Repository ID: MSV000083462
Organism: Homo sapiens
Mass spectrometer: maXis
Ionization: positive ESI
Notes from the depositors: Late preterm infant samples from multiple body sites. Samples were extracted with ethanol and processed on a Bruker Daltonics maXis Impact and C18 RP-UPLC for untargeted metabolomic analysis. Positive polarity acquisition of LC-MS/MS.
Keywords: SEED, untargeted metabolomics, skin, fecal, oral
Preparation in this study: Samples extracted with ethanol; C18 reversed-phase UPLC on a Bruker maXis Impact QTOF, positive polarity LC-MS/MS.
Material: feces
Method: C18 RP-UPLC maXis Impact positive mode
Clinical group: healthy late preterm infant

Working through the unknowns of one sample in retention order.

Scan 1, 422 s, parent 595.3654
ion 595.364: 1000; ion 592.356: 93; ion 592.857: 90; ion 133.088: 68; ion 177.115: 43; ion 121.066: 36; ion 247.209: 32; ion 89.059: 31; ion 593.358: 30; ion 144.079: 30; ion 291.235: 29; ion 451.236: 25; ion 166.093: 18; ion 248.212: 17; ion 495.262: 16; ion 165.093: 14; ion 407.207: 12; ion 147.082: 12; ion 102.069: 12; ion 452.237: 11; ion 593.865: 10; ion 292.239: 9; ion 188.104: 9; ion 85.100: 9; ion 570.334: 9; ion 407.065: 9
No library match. No confident formula. Fragments with one fitting formula: 89.059 C4H9O2+, 85.100 C6H13+. Often a marker: 89.059 (polyethylene glycol unit); isomers are possible.

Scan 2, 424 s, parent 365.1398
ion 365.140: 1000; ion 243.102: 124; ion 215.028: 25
Likely formula C20H22O5 ([M+Na]+, ion C20H22NaO5+). This scan alone may not settle the call. Confidence 0.84.
Candidates for C20H22O5 [M+Na]+, with the chance of each: Di(propylene glycol) dibenzoate, CC(COCC(C)OC(=O)c1ccccc1)OC(=O)c1ccccc1 (0.23); 2-(2-benzoyloxypropoxy)propyl benzoate, CC(COC(=O)c1ccccc1)OCC(C)OC(=O)c1ccccc1 (0.16); 3-(3-benzoyloxypropoxy)propyl benzoate, O=C(OCCCOCCCOC(=O)c1ccccc1)c1ccccc1 (0.12); 2-(1-benzoyloxypropan-2-yloxy)propyl benzoate, CC(COC(=O)c1ccccc1)OC(C)COC(=O)c1ccccc1 (0.05); other (0.44)

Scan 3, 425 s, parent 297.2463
ion 183.140: 1000; ion 169.160: 421 "C11H21O+ (loss of C7H12O2)"; ion 95.085: 327 "C7H11+"; ion 109.102: 218 "C8H13+ (loss of C10H20O3)"; ion 81.069: 204 "C6H9+"; ion 153.129: 140 "C10H17O+ (loss of C8H16O2)"; ion 251.241: 130; ion 169.124: 114 "C10H17O2+ (loss of C8H16O)"; ion 93.070: 110 "C7H9+"; ion 215.025: 98; ion 141.128: 92 "C9H17O+ (loss of C9H16O2)"; ion 135.118: 85 "C10H15+ (loss of C8H18O3)"; ion 67.054: 83 "C5H7+"; ion 121.102: 78 "C9H13+ (loss of C9H20O3)"; ion 184.143: 75; ion 107.086: 72 "C8H11+ (loss of C10H22O3)"; ion 105.033: 59 "C7H5O+ (loss of C11H28O2)"; ion 279.233: 57 "C18H31O2+ (loss of H2O)"; ion 186.224: 54; ion 79.053: 52; ion 197.015: 47; ion 97.099: 46; ion 91.051: 44; ion 113.060: 42 "C6H9O2+ (loss of C12H24O)"; ion 123.116: 42 "C9H15+ (loss of C9H18O3)"; ion 83.086: 39; ion 170.163: 38; ion 139.113: 35
Likely formula C18H32O3 ([M+H]+, ion C18H33O3+). Confidence 0.84.

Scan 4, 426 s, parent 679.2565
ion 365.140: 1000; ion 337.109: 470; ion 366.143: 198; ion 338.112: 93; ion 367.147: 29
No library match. Tentative formulas, best first: C40H39O10+ 0.20.

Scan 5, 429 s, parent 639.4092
ion 639.410: 1000 "C33H60NaO10+ (precursor)"; ion 133.087: 38 "C6H13O3+"; ion 337.106: 24; ion 636.447: 24; ion 89.058: 22; ion 637.390: 22; ion 177.114: 21 "C8H17O4+"; ion 325.199: 20; ion 291.239: 16; ion 166.089: 14
Tentatively Nonoxynol-9, CCCCCCCCCc1ccc(OCCOCCOCCOCCOCCOCCOCCOCCOCCO)cc1 (C33H60O10, [M+Na]+). Class: Phenol ethers. This scan alone may not settle the call. Confidence 0.60.
Candidates for C33H60O10 [M+Na]+, with the chance of each: Nonoxynol-9, CCCCCCCCCc1ccc(OCCOCCOCCOCCOCCOCCOCCOCCOCCO)cc1 (0.60); CCC(C)CC(C)(CC)c1ccc(OCCOCCOCCOCCOCCOCCOCCOCCOCCO)cc1 (0.04); other (0.36)

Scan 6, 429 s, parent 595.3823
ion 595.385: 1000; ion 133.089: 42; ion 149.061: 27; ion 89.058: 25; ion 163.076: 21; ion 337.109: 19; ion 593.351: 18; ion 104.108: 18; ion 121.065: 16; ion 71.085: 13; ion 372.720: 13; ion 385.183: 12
Tentative composition C31H56NaO9+. This scan alone may not settle the call.

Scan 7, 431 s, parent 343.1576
ion 105.033: 1000 "C7H5O+"; ion 163.077: 838; ion 164.081: 101; ion 106.038: 73; ion 340.723: 27; ion 341.270: 26
Likely Di(propylene glycol) dibenzoate, CC(COCC(C)OC(=O)c1ccccc1)OC(=O)c1ccccc1 or a close isomer (C20H22O5, [M+H]+). This scan alone may not settle the call. Confidence 0.73.
Candidates for C20H22O5 [M+H]+, with the chance of each: Di(propylene glycol) dibenzoate, CC(COCC(C)OC(=O)c1ccccc1)OC(=O)c1ccccc1 (0.44); 3-(3-benzoyloxypropoxy)propyl benzoate, O=C(OCCCOCCCOC(=O)c1ccccc1)c1ccccc1 (0.19); 2-(2-benzoyloxypropoxy)propyl benzoate, CC(COC(=O)c1ccccc1)OCC(C)OC(=O)c1ccccc1 (0.12); 3-(2-benzoyloxypropoxy)propyl benzoate, CC(COCCCOC(=O)c1ccccc1)OC(=O)c1ccccc1 (0.08); other (0.17)

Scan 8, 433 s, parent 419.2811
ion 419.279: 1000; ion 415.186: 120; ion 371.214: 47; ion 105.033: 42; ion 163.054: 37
Tentative composition C25H39O5+.

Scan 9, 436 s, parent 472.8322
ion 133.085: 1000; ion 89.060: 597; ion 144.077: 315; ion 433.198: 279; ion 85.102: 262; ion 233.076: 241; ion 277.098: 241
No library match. No confident formula. Fragments with one fitting formula: 89.060 C4H9O2+, 85.102 C6H13+. Often a marker: 89.060 (polyethylene glycol unit); isomers are possible.

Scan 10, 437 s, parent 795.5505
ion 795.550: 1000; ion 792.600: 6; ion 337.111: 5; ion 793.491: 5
Tentative composition C39H80NaO14+. This ion alone may not settle the call.

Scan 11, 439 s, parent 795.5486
ion 795.549: 1000 "C39H80NaO14+ (precursor)"; ion 133.086: 8 "C6H13O3+"; ion 792.602: 5
Likely formula C39H80O14 ([M+Na]+, ion C39H80NaO14+). This ion alone may not settle the call. Confidence 0.77.

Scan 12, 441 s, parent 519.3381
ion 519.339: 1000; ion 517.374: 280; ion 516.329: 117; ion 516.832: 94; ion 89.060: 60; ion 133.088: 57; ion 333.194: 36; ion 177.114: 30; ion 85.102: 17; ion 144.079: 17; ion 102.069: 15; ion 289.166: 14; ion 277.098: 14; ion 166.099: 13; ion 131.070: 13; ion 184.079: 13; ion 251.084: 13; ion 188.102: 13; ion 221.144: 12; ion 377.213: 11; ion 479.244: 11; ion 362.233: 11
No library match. No confident formula. Fragments with one fitting formula: 89.060 C4H9O2+, 85.102 C6H13+. Often a marker: 89.060 (polyethylene glycol unit); isomers are possible.

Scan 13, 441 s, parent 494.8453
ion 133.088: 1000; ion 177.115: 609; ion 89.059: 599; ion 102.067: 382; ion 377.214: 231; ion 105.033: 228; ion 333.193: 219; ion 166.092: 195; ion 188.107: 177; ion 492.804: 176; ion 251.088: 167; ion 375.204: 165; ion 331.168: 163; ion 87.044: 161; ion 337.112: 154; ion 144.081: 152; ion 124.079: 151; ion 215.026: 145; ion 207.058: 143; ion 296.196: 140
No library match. No confident formula. Fragments with one fitting formula: 144.081 C10H10N+, 89.059 C4H9O2+, 87.044 C4H7O2+. Often a marker: 89.059 (polyethylene glycol unit); isomers are possible.

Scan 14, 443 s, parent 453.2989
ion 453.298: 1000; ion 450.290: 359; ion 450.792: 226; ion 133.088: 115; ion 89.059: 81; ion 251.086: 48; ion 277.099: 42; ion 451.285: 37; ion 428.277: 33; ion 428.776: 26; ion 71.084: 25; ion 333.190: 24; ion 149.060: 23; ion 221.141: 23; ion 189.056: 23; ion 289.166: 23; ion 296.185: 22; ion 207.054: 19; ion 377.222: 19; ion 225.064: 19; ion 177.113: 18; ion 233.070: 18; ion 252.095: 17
Tentative composition C27H42NaO4+. This ion alone may not settle the call.

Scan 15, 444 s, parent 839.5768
ion 839.576: 1000 "C41H84NaO15+ (precursor)"; ion 133.087: 13 "C6H13O3+"; ion 89.059: 8 "C4H9O2+"; ion 836.624: 6; ion 835.619: 5
Tentative composition C41H84NaO15+. This scan alone may not settle the call. Confidence 0.70.
Candidates for C41H84O15 [M+Na]+, with the chance of each: CCCCCCCCCCCCCOCCOCCOCCOCCOCCOCCOCCOCCOCCOCCOCCOCCOCCOCCO (0.29); CC(C)CCCCCCCCCCOCCOCCOCCOCCOCCOCCOCCOCCOCCOCCOCCOCCOCCOCCO (0.03); other (0.68)
